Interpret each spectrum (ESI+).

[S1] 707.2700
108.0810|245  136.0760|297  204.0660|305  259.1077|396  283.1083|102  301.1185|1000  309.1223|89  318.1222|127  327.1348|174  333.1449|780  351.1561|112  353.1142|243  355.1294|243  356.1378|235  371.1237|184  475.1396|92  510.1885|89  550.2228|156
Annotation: By mass alone: 136.0760 C8H10NO+, 108.0810 C7H10N+. Commonly read as 136.0760 (tyrosine immonium), though other structures fit. No formula scored well. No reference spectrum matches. Retention 181 s.

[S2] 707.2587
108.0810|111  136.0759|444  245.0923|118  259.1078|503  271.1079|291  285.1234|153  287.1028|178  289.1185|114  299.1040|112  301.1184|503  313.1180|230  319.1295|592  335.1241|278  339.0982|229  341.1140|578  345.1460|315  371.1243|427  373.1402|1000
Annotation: By mass alone: 136.0759 C8H10NO+, 108.0810 C7H10N+. Commonly read as 136.0759 (tyrosine immonium), though other structures fit. No formula scored well. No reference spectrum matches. Retention 170 s.

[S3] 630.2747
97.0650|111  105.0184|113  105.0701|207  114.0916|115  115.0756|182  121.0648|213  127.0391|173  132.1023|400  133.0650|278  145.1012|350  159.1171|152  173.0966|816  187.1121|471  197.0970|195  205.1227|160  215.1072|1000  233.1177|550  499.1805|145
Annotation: By mass alone: 159.1171 C12H15+, 145.1012 C11H13+, 132.1023 C6H14NO2+, 127.0391 C6H7O3+, 121.0648 C8H9O+, 115.0756 C6H11O2+, 114.0916 C6H12NO+, 105.0701 C8H9+, 105.0184 C3H5O4+, 97.0650 C6H9O+. Candidate ion formulas, none certain: C29H44NO14+ 0.28. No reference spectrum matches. Retention 189 s.

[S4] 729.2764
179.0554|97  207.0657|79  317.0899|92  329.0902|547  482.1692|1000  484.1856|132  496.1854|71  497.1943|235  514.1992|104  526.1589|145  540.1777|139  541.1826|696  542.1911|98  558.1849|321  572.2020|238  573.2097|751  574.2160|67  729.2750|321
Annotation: Ion C36H42N4NaO11+, likely [M+Na]+ of C36H42N4O11; structure open. This ion alone may not settle the call. Retention 190 s.
Peak assignments: m/z 179.0554 C6H11O6+; m/z 207.0657 C11H11O4+; m/z 329.0902 C18H14N2NaO3+; m/z 482.1692 C26H25N3NaO5+; m/z 526.1589 C27H25N3NaO7+; m/z 558.1849 C28H29N3NaO8+; m/z 729.2750 C36H42N4NaO11+ precursor

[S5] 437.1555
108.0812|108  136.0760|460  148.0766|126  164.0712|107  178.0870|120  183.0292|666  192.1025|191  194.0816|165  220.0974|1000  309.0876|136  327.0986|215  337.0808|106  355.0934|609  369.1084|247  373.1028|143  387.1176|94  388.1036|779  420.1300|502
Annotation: Best ion formula, uncertain: C20H25N2O9+. Retention 171 s.
Peak assignments: m/z 108.0812 C7H10N+; m/z 136.0760 C8H10NO+; m/z 148.0766 C9H10NO+; m/z 164.0712 C9H10NO2+; m/z 178.0870 C10H12NO2+; m/z 183.0292 C8H7O5+; m/z 192.1025 C11H14NO2+; m/z 194.0816 C10H12NO3+; m/z 220.0974 C12H14NO3+; m/z 309.0876 C17H13N2O4+; m/z 327.0986 C17H15N2O5+; m/z 337.0808 C15H15NO8+•; m/z 355.0934 C18H15N2O6+ (C2H10O3 lost); m/z 369.1084 C19H17N2O6+ (CH8O3 lost); m/z 373.1028 C18H17N2O7+ (C2H8O2 lost); m/z 387.1176 C19H19N2O7+ (CH6O2 lost); m/z 388.1036 C19H18NO8+ (CH7NO lost); m/z 420.1300 C20H22NO9+ (NH3 lost)

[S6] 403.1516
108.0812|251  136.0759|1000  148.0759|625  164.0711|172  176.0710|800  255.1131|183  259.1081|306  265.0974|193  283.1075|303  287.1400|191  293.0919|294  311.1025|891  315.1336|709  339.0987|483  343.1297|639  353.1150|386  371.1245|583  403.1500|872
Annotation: Ion C20H23N2O7+, likely [M+H]+ of C20H22N2O7; structure open. Retention 179 s.
Peak assignments: m/z 108.0812 C7H10N+; m/z 136.0759 C8H10NO+; m/z 148.0759 C9H10NO+; m/z 164.0711 C9H10NO2+; m/z 176.0710 C10H10NO2+; m/z 255.1131 C15H15N2O2+; m/z 259.1081 C14H15N2O3+; m/z 265.0974 C16H13N2O2+; m/z 283.1075 C16H15N2O3+; m/z 287.1400 C16H19N2O3+; m/z 293.0919 C17H13N2O3+; m/z 311.1025 C17H15N2O4+ (C3H8O3 lost); m/z 315.1336 C17H19N2O4+ (C3H4O3 lost); m/z 339.0987 C18H15N2O5+ (C2H8O2 lost); m/z 343.1297 C18H19N2O5+ (C2H4O2 lost); m/z 353.1150 C19H17N2O5+ (CH6O2 lost); m/z 371.1245 C19H19N2O6+ (CH4O lost); m/z 403.1500 C20H23N2O7+ precursor

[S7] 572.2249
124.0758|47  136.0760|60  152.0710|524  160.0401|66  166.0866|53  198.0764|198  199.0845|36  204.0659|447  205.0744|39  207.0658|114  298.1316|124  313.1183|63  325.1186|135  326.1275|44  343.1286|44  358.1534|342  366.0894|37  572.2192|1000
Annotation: By mass alone: 152.0710 C8H10NO2+, 136.0760 C8H10NO+, 124.0758 C7H10NO+. Candidate ion formulas, none certain: C28H34N3O10+ 0.15. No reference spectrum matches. Retention 179 s.

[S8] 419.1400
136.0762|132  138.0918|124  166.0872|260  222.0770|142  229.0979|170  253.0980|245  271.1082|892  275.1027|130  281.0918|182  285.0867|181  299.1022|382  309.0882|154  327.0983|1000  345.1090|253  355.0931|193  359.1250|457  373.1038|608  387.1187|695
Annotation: By mass alone: 166.0872 C9H12NO2+, 138.0918 C8H12NO+, 136.0762 C8H10NO+. No formula scored well. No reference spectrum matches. Retention 172 s.

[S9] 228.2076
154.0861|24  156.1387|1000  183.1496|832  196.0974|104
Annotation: Best ion formula, uncertain: C12H26N3O+. This scan alone may not settle the call. Retention 172 s.
Peak assignments: m/z 156.1387 C9H18NO+ (C3H8N2 lost); m/z 183.1496 C10H19N2O+ (C2H7N lost)

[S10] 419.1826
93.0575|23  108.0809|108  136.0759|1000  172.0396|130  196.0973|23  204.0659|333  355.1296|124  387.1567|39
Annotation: Candidate ion formulas, none certain: C21H27N2O7+ 0.67. If right, neutral C21H26N2O7, [M+H]+. Under C21H27N2O7+: peaks explained: 355.1296 C19H19N2O5+, 204.0659 C11H10NO3+, 172.0396 C10H6NO2+, 136.0759 C8H10NO+, 108.0809 C7H10N+. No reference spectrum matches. Retention 182 s.

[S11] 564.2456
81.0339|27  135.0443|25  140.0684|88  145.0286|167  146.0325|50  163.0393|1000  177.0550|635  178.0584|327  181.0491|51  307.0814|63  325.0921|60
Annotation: Ion C28H38NO11+, likely [M+NH4]+ of C28H34O11; structure open. Retention 189 s.
Peak assignments: m/z 145.0286 C9H5O2+; m/z 163.0393 C9H7O3+; m/z 177.0550 C10H9O3+; m/z 181.0491 C9H9O4+; m/z 307.0814 C15H15O7+; m/z 325.0921 C15H17O8+

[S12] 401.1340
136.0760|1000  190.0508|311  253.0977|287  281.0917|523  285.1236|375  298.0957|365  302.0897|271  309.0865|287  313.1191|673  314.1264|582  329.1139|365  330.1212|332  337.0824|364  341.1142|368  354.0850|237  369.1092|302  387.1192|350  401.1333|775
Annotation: Ion C18H22N2NaO7+, likely [M+Na]+ of C18H22N2O7; structure open. This ion alone may not settle the call. Retention 186 s.
Peak assignments: m/z 136.0760 C8H10NO+; m/z 190.0508 C10H8NO3+; m/z 253.0977 C15H13N2O2+; m/z 281.0917 C16H13N2O3+; m/z 285.1236 C16H17N2O3+; m/z 298.0957 C16H14N2O4+•; m/z 302.0897 C15H14N2O5+•; m/z 313.1191 C17H17N2O4+ (CH5NaO3 lost); m/z 314.1264 C17H18N2O4+•; m/z 329.1139 C17H17N2O5+ (CH5NaO2 lost); m/z 330.1212 C17H18N2O5+•; m/z 341.1142 C18H17N2O5+ (H5NaO2 lost); m/z 401.1333 C18H22N2NaO7+ precursor

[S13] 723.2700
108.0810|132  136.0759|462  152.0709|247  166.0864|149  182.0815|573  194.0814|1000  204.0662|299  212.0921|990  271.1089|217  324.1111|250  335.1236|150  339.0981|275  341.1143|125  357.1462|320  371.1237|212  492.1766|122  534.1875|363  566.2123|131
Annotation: By mass alone: 152.0709 C8H10NO2+, 136.0759 C8H10NO+, 108.0810 C7H10N+. Commonly read as 136.0759 (tyrosine immonium), though other structures fit. No formula scored well. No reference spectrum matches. Retention 174 s.

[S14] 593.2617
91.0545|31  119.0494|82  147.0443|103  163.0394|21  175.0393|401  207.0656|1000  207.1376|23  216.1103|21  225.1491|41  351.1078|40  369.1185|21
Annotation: Best ion formula, uncertain: C30H41O12+. Retention 188 s.
Peak assignments: m/z 119.0494 C8H7O+; m/z 147.0443 C9H7O2+; m/z 175.0393 C10H7O3+; m/z 207.0656 C11H11O4+; m/z 225.1491 C13H21O3+

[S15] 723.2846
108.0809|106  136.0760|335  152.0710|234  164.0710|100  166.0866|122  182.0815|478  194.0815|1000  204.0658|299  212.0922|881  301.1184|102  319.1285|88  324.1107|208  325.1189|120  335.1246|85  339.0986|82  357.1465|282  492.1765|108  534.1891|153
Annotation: By mass alone: 152.0710 C8H10NO2+, 136.0760 C8H10NO+, 108.0809 C7H10N+. Commonly read as 136.0760 (tyrosine immonium), though other structures fit. No formula scored well. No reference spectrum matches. Retention 175 s.

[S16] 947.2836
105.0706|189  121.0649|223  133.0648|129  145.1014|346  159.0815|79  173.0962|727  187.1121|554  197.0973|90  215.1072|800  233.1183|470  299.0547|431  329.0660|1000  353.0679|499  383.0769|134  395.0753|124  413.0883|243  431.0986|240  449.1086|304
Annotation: By mass alone: 145.1014 C11H13+, 121.0649 C8H9O+, 105.0706 C8H9+. No formula scored well. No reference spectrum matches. Retention 178 s.

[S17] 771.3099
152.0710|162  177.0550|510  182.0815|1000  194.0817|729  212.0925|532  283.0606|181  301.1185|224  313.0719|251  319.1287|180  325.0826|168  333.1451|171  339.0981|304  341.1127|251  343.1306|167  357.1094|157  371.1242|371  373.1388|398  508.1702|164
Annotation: By mass alone: 152.0710 C8H10NO2+. No formula scored well. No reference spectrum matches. Retention 171 s.

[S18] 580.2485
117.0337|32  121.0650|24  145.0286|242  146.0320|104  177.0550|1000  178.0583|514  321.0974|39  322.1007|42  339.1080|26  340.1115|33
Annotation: Best ion formula, uncertain: C29H39O12+. What was isolated is the M+1 isotope of that ion. Retention 174 s.

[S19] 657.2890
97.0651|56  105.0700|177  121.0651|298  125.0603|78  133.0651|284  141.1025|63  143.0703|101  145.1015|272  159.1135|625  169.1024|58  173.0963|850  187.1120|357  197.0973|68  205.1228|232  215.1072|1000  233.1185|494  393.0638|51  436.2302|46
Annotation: By mass alone: 159.1135 C7H15N2O2+, 145.1015 C11H13+, 143.0703 C7H11O3+, 141.1025 C7H13N2O+, 125.0603 C7H9O2+, 121.0651 C8H9O+, 105.0700 C8H9+, 97.0651 C6H9O+. No formula scored well. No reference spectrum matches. Retention 181 s.

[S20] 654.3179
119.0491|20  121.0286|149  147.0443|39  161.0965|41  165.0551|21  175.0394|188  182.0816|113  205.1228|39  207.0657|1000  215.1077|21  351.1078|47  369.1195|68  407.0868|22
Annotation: Candidate ion formulas, none certain: C29H54NO11P2+ 0.12. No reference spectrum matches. Retention 174 s.

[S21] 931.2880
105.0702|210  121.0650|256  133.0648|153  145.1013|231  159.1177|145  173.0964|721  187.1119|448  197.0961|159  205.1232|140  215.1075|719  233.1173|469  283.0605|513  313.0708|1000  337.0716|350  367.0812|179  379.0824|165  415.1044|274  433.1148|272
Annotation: By mass alone: 159.1177 C12H15+, 145.1013 C11H13+, 121.0650 C8H9O+, 105.0702 C8H9+. No formula scored well. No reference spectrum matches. Retention 188 s.

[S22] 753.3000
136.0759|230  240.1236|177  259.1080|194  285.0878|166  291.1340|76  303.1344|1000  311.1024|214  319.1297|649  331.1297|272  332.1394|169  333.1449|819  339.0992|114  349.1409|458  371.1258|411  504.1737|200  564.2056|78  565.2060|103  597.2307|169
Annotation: By mass alone: 136.0759 C8H10NO+. Commonly read as 136.0759 (tyrosine immonium), though other structures fit. Candidate ion formulas, none certain: C38H49N4O8S2+ 0.36. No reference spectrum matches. Retention 180 s.

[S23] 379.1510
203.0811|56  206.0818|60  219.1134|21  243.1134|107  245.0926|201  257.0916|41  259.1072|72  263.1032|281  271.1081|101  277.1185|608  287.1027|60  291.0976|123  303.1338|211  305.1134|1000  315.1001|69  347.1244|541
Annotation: Ion C18H23N2O7+, likely [M+H]+ of C18H22N2O7; structure open. Retention 185 s.
Peak assignments: m/z 203.0811 C11H11N2O2+; m/z 206.0818 C11H12NO3+; m/z 243.1134 C14H15N2O2+; m/z 245.0926 C13H13N2O3+; m/z 257.0916 C14H13N2O3+; m/z 259.1072 C14H15N2O3+; m/z 263.1032 C13H15N2O4+; m/z 271.1081 C15H15N2O3+; m/z 277.1185 C14H17N2O4+; m/z 287.1027 C15H15N2O4+ (C3H8O3 lost); m/z 291.0976 C14H15N2O5+ (C4H8O2 lost); m/z 303.1338 C16H19N2O4+ (C2H4O3 lost); m/z 305.1134 C15H17N2O5+ (C3H6O2 lost); m/z 347.1244 C17H19N2O6+ (CH4O lost)

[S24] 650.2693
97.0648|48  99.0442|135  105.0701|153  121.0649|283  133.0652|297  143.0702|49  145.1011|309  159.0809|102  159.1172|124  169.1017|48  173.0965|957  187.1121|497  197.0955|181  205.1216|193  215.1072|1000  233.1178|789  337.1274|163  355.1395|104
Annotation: By mass alone: 159.1172 C12H15+, 145.1011 C11H13+, 121.0649 C8H9O+, 105.0701 C8H9+, 99.0442 C5H7O2+. No formula scored well. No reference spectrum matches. Retention 180 s.

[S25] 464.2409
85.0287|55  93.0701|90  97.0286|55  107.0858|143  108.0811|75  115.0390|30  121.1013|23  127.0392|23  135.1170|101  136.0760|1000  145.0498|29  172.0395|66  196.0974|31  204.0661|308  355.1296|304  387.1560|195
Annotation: Candidate ion formulas, none certain: C21H39NO8P+ 0.54. If right, neutral C21H38NO8P, [M+H]+. Under C21H39NO8P+: fragments: 387.1560 C18H28O7P+, 204.0661 C11H10NO3+, 172.0395 C10H6NO2+, 136.0760 C8H10NO+, 135.1170 C10H15+, 108.0811 C7H10N+, 107.0858 C8H11+, 97.0286 C5H5O2+, 93.0701 C7H9+, 85.0287 C4H5O2+. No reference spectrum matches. Retention 182 s.

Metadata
Source: Cucumis melo (melon)
Mass spectrometer: Q Exactive
Study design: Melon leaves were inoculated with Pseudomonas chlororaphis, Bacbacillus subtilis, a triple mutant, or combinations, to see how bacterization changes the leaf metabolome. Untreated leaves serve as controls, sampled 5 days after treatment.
Time: 5 days
Material: leaves
Treatment: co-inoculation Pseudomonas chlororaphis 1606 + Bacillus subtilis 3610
Data set: bacterized leaves
